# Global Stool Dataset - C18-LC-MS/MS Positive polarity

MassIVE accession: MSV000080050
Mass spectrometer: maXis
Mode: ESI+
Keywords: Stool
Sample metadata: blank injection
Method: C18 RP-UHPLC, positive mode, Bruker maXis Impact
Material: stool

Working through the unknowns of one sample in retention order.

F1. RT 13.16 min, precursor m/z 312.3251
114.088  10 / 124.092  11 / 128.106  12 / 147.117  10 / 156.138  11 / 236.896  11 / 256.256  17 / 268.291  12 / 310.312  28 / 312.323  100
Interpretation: Best ion formula, uncertain: C20H42NO+. This scan alone may not settle the call.

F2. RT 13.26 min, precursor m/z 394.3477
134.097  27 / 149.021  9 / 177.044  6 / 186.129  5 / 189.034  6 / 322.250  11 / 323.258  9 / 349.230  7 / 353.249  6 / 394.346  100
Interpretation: Best ion formula, uncertain: C28H44N+. The call may need more than this one scan.

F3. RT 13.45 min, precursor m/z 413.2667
171.003  11 / 189.017  24 / 191.024  7 / 199.152  7 / 234.020  7 / 296.144  6 / 301.140  72 = C16H22NaO4+ / 302.140  17 / 411.309  14 / 413.266  100 = C24H38NaO4+ precursor
Interpretation: [M+Na]+ of C24H38O4; a weak lead is Dioctyl Phthalate, CCCCCCCCOC(=O)c1ccccc1C(=O)OCCCCCCCC or something close to it.
Structure candidates for C24H38O4 [M+Na]+, most likely first: Dioctyl Phthalate, CCCCCCCCOC(=O)c1ccccc1C(=O)OCCCCCCCC 57% | Diisooctyl phthalate, CC(C)CCCCCOC(=O)c1ccccc1C(=O)OCCCCCC(C)C 10% | CCCCCCC(C)OC(=O)c1ccccc1C(=O)OC(C)CCCCCC 7% | something else 26%

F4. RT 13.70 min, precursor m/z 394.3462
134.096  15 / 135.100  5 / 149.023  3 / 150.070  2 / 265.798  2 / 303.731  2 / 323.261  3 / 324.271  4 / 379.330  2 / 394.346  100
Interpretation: Likely DODPA, CC(C)(C)CC(C)(C)c1ccc(Nc2ccc(C(C)(C)CC(C)(C)C)cc2)cc1 (C28H43N, [M+H]+).

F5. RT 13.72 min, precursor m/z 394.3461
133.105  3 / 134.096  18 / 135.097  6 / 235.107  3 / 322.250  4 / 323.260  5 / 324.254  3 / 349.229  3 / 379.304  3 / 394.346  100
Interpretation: Ion formula C28H44N+; adduct and structure open. This scan alone may not settle the call.

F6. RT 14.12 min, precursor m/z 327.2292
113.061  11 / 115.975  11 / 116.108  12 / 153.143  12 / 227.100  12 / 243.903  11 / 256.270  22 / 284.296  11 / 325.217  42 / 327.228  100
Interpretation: Best ion formula, uncertain: C22H31O2+. This scan alone may not settle the call.

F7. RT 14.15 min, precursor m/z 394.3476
134.097  23 = C9H12N+ / 135.100  1 / 322.252  6 = C23H32N+ from *C(C)(C)c1ccc(Nc2ccc(C(C)(C)CC(C)(C)C)cc2)cc1 / 323.259  4 / 394.348  100 = C28H44N+ precursor
Interpretation: Likely DODPA, CC(C)(C)CC(C)(C)c1ccc(Nc2ccc(C(C)(C)CC(C)(C)C)cc2)cc1 (C28H43N, [M+H]+). Class: Benzene and substituted derivatives.
Structure candidates for C28H43N [M+H]+, most likely first: DODPA, CC(C)(C)CC(C)(C)c1ccc(Nc2ccc(C(C)(C)CC(C)(C)C)cc2)cc1 71% | CCCCCC(C)(C)c1ccc(Nc2ccc(C(C)(C)CCCCC)cc2)cc1 12% | CCC(C)(C)C(C)(C)c1ccc(Nc2ccc(C(C)(C)C(C)(C)CC)cc2)cc1 4% | something else 13%

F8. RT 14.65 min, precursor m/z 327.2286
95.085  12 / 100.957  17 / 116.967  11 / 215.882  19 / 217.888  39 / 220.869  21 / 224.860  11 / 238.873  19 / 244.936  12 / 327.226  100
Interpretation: By mass alone: 95.085 C7H11+.

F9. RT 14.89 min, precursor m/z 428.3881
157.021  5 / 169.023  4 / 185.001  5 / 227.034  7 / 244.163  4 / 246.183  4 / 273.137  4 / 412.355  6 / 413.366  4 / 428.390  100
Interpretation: Best ion formula, uncertain: C29H50NO+.

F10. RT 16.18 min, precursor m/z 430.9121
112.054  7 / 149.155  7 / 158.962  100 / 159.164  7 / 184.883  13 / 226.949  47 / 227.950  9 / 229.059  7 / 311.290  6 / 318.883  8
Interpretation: Likely inorganic or metal-containing ion. This scan alone may not settle the call.

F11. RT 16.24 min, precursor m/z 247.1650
107.060  12 = C6H7N2+ / 124.087  100 = C6H10N3+ / 125.089  6 / 148.086  38 = C8H10N3+ loss of C4H9N3 / 149.087  5 / 165.113  22 = C8H13N4+ loss of C4H6N2
Interpretation: Best ion formula, uncertain: C12H19N6+.

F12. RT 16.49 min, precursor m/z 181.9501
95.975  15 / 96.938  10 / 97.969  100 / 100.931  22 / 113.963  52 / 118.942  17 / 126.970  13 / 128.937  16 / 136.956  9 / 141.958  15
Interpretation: Likely inorganic or metal-containing ion.
